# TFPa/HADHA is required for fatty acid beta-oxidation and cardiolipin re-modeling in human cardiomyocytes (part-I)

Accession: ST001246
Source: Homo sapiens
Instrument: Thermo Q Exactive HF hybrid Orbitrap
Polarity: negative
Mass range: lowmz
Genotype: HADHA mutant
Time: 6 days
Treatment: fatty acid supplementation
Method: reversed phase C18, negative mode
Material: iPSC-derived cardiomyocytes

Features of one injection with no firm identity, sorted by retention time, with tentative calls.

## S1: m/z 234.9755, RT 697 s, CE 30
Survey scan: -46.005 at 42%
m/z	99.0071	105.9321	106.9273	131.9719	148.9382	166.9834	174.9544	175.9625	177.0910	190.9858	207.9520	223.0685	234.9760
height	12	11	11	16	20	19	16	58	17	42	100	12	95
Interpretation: Likely inorganic or metal-containing ion. (p = 0.80)

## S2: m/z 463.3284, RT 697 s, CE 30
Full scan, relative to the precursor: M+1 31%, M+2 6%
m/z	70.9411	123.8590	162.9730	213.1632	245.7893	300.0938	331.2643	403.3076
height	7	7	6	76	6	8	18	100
assignment	-	-	-	-	-	-	C22H35O2-	C22H43O6-
Interpretation: The ion is C24H47O8-. A better scan would help confirm this. (p = 0.92).
Candidates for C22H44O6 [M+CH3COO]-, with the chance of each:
- 2-hexadecoxy-6-(hydroxymethyl)oxane-3,4,5-triol, CCCCCCCCCCCCCCCCOC1OC(CO)C(O)C(O)C1O: 18%
- none of these: 82%

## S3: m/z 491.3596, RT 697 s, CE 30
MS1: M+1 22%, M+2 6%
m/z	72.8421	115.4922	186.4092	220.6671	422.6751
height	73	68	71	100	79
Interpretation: Ion formula probably C26H51O8-. A better scan would help confirm this. Some main peaks are unassigned, so the spectrum may be mixed.

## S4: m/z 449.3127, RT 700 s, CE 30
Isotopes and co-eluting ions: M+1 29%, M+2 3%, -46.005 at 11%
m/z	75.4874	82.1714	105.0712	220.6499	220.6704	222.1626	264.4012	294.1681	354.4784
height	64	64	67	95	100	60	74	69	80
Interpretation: Ion formula probably C23H45O8-. A better scan would help confirm this. Some main peaks are unassigned, so the spectrum may be mixed.

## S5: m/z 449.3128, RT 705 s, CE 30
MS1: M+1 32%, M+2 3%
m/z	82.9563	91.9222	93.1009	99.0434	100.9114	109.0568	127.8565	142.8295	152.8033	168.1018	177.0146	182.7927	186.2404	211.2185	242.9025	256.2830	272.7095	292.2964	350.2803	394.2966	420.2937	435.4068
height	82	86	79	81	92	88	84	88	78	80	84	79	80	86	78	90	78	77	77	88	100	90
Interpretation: Ion formula probably C23H45O8-. A better scan would help confirm this. Some main peaks are unassigned, so the spectrum may be mixed.

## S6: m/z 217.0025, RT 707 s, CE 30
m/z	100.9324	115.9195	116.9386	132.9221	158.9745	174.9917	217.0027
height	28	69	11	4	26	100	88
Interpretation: Likely inorganic or metal-containing ion. (p = 0.80)

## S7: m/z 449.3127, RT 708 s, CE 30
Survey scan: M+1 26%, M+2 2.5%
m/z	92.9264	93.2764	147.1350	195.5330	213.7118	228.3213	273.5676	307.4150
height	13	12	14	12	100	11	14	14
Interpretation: Ion formula probably C23H45O8-. A better scan would help confirm this. Some main peaks are unassigned, so the spectrum may be mixed.

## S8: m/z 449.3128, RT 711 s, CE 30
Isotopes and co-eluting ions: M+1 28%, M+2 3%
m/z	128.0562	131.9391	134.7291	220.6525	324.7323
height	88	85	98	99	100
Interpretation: Ion formula probably C23H45O8-. A better scan would help confirm this. Some main peaks are unassigned, so the spectrum may be mixed.

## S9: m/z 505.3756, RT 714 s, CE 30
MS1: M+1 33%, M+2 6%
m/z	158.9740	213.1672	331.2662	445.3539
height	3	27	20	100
assignment	-	-	-	C25H49O6-
Interpretation: Ion formula probably C27H53O8-. (p = 0.73)

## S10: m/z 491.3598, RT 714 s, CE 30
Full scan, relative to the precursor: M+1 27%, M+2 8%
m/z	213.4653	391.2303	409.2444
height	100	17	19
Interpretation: Ion formula probably C26H51O8-. A better scan would help confirm this. Some main peaks are unassigned, so the spectrum may be mixed.

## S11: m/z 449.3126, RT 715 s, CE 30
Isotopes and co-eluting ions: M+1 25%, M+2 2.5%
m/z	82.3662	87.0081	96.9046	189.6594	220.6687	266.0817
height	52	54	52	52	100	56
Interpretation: Ion formula probably C23H45O8-. A better scan would help confirm this. Some main peaks are unassigned, so the spectrum may be mixed.

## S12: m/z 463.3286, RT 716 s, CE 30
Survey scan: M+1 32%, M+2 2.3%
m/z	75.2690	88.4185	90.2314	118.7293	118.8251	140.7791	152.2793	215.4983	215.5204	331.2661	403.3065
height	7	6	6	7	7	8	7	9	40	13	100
assignment	-	-	-	-	-	-	-	-	-	-	C22H43O6-
Interpretation: The ion is C24H47O8-. A better scan would help confirm this. (p = 0.91).
Candidates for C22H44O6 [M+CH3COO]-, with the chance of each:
- 2-hexadecoxy-6-(hydroxymethyl)oxane-3,4,5-triol, CCCCCCCCCCCCCCCCOC1OC(CO)C(O)C(O)C1O: 18%
- none of these: 82%

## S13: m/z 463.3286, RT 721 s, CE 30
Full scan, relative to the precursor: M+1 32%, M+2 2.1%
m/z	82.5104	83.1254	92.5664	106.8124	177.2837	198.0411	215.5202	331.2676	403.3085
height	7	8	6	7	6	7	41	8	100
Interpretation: The ion is C24H47O8-. A better scan would help confirm this.

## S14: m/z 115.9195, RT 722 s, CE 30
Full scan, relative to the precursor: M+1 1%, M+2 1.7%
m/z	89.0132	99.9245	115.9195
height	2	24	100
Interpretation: Likely inorganic or metal-containing ion. A better scan would help confirm this. (p = 0.78)

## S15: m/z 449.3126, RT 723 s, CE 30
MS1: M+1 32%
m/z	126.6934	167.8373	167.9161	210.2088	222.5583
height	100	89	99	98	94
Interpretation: Ion formula probably C23H45O8-. A better scan would help confirm this. Some main peaks are unassigned, so the spectrum may be mixed.

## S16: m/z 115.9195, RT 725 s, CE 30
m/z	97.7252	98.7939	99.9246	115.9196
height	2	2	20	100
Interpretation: Likely inorganic or metal-containing ion. A better scan would help confirm this. (p = 0.78)

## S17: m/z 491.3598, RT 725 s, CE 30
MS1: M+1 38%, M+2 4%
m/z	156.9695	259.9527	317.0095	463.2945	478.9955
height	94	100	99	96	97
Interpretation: Ion formula probably C26H51O8-. A better scan would help confirm this. Some main peaks are unassigned, so the spectrum may be mixed.

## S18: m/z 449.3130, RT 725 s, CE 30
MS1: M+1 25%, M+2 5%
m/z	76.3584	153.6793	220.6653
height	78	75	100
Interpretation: Ion formula probably C23H45O8-. A better scan would help confirm this. Some main peaks are unassigned, so the spectrum may be mixed.

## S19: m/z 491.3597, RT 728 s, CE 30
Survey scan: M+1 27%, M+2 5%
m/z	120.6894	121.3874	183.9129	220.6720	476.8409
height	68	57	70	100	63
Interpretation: Ion formula probably C26H51O8-. A better scan would help confirm this. Some main peaks are unassigned, so the spectrum may be mixed.

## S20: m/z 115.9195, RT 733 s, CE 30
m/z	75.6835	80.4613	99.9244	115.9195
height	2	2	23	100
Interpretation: Likely inorganic or metal-containing ion. A better scan would help confirm this. (p = 0.78)

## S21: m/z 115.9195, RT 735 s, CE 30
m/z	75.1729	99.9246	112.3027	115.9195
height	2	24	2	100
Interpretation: Likely inorganic or metal-containing ion. A better scan would help confirm this. (p = 0.78)

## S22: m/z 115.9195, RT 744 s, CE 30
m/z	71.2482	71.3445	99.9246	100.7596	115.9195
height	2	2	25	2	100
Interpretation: Likely inorganic or metal-containing ion. A better scan would help confirm this. (p = 0.78)
